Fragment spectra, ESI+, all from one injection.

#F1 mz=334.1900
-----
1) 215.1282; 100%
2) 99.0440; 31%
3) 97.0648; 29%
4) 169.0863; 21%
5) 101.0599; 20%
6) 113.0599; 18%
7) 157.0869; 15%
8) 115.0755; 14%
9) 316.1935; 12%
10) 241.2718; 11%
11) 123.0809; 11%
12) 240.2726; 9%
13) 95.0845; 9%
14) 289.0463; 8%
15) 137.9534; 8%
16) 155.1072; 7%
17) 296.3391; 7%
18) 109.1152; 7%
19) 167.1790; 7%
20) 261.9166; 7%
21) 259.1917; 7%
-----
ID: By mass alone: 169.0863 C9H13O3+, 167.1790 C12H23+, 155.1072 C9H15O2+, 123.0809 C8H11O+, 115.0755 C6H11O2+, 113.0599 C6H9O2+, 101.0599 C5H9O2+, 99.0440 C5H7O2+, 97.0648 C6H9O+. tR 1359 s.

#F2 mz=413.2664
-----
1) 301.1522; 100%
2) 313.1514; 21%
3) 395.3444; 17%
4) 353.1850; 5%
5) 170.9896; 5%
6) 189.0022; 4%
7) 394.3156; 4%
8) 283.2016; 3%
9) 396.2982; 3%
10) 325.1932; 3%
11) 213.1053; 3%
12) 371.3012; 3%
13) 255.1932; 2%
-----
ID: Ion formula probably C24H38NaO4+. A better scan would help confirm this. tR 1363 s.

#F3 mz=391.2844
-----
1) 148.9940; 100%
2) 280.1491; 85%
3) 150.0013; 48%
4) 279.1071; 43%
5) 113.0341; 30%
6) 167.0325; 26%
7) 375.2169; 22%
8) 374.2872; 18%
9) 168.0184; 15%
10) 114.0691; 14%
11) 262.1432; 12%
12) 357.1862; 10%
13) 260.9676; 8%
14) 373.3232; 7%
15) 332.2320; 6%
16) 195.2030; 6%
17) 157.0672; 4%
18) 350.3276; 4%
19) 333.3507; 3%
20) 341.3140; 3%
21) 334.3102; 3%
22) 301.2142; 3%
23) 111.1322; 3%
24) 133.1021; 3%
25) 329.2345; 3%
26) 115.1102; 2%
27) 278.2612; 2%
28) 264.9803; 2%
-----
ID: Ion formula probably C24H39O4+. A better scan would help confirm this. Some main peaks are unassigned, so the spectrum may be mixed. tR 1364 s.

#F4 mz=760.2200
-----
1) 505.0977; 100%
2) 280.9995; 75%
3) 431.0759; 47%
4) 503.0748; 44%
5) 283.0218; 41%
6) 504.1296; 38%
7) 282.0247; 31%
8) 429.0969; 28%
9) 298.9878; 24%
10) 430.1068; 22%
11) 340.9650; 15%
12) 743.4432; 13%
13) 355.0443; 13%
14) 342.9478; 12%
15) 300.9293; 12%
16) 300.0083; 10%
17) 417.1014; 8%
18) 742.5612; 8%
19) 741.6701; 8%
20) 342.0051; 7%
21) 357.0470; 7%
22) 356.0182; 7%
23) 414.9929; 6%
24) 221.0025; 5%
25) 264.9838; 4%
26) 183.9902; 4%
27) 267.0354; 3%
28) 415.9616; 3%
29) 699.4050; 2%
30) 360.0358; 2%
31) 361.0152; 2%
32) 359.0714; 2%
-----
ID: Reads as siloxane background ion. A better scan would help confirm this. tR 1367 s.

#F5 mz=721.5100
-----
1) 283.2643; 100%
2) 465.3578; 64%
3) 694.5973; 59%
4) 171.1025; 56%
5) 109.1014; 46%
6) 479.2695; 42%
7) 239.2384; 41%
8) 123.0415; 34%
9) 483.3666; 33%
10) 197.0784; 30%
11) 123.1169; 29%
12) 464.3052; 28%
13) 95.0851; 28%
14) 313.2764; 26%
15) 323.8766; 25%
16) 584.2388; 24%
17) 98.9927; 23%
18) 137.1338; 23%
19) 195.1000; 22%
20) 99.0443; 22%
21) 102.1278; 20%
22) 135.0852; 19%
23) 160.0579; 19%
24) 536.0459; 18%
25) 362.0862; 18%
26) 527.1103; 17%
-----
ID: By mass alone: 123.1169 C9H15+, 109.1014 C8H13+, 102.1278 C6H16N+, 99.0443 C5H7O2+, 95.0851 C7H11+. tR 1368 s.

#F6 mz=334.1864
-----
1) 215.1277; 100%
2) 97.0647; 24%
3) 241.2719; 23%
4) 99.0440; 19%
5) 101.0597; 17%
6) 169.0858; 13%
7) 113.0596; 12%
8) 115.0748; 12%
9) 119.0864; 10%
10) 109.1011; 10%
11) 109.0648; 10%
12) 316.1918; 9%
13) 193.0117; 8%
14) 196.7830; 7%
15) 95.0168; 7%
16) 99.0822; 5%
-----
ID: By mass alone: 113.0596 C6H9O2+, 109.1011 C8H13+, 109.0648 C7H9O+, 101.0597 C5H9O2+, 99.0440 C5H7O2+, 97.0647 C6H9O+. Tentative formulas, best first: C15H28NO7+ (score 0.49, explains 60%). tR 1371 s.

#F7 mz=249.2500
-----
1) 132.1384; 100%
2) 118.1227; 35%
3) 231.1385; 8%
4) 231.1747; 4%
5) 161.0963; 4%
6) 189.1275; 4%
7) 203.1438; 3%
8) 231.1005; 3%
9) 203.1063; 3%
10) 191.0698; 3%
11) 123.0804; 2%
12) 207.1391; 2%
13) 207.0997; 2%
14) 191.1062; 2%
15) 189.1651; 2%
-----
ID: Unassigned. tR 1372 s.

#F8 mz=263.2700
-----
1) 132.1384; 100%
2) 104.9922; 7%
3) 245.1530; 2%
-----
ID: Ion formula probably C14H35N2O2+. tR 1376 s.
Fragment ions: 132.1384 = C7H18NO+

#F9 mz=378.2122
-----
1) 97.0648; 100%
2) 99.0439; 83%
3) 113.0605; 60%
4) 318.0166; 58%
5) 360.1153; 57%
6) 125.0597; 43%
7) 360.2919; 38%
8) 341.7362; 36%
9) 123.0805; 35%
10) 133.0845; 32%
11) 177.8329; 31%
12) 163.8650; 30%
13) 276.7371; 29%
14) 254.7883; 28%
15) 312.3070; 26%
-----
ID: Ion formula probably C17H32NO8+. tR 1378 s.

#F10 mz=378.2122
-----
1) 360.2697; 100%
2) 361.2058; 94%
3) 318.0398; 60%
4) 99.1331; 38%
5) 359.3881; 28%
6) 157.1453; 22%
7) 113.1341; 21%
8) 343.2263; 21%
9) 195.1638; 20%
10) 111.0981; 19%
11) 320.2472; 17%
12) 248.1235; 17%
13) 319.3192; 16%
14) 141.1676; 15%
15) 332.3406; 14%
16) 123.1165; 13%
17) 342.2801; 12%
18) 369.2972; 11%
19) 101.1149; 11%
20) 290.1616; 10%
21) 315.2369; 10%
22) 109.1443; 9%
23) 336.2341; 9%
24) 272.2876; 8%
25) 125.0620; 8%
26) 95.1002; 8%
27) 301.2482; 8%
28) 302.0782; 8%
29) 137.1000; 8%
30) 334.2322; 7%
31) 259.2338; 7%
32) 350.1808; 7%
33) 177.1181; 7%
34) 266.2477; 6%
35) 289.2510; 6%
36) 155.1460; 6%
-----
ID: By mass alone: 157.1453 C7H17N4+, 123.1165 C9H15+. tR 1379 s.

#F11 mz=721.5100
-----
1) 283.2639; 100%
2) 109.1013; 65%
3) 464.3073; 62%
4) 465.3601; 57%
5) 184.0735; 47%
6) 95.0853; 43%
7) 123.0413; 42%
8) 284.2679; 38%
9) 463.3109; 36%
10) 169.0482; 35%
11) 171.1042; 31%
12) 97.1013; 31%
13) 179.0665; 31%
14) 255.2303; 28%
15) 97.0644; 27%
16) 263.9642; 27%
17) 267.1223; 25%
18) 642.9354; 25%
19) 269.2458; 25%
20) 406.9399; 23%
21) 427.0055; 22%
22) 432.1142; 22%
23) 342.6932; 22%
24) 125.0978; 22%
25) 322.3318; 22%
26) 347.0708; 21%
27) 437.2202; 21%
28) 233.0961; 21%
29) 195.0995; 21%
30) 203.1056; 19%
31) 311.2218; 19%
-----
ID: By mass alone: 109.1013 C8H13+, 97.1013 C7H13+, 97.0644 C6H9O+, 95.0853 C7H11+. tR 1380 s.

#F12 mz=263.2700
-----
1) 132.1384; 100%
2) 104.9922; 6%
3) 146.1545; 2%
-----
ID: Ion formula probably C14H35N2O2+. tR 1385 s.
Fragment ions: 132.1384 = C7H18NO+

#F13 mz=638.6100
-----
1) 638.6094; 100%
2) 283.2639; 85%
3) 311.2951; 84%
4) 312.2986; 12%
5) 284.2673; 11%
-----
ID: Ion formula probably C40H80NO4+. tR 1388 s.
Fragment ions: 283.2639 = C18H35O2+; 311.2951 = C20H39O2+; 638.6094 = precursor

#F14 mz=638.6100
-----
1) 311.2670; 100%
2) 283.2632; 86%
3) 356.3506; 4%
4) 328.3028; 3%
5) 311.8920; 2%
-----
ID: Ion formula probably C40H80NO4+. A better scan would help confirm this. Some main peaks are unassigned, so the spectrum may be mixed. tR 1389 s.

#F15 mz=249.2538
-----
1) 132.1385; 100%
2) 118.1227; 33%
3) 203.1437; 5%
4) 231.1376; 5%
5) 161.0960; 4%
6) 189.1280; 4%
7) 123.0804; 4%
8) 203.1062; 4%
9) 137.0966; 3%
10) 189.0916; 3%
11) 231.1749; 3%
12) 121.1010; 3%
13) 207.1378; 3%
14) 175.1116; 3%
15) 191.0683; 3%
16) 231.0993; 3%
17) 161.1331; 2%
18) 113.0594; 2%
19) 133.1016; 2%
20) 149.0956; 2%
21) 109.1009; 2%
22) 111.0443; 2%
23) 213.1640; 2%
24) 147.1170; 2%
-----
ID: By mass alone: 132.1385 C7H18NO+, 118.1227 C6H16NO+. tR 1389 s.

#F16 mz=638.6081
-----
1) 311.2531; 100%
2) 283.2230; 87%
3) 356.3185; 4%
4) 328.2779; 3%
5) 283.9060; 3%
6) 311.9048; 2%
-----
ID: The ion is C40H80NO4+. A better scan would help confirm this. Some main peaks are unassigned, so the spectrum may be mixed. tR 1397 s.

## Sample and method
Instrument: LTQ Velos ETD
This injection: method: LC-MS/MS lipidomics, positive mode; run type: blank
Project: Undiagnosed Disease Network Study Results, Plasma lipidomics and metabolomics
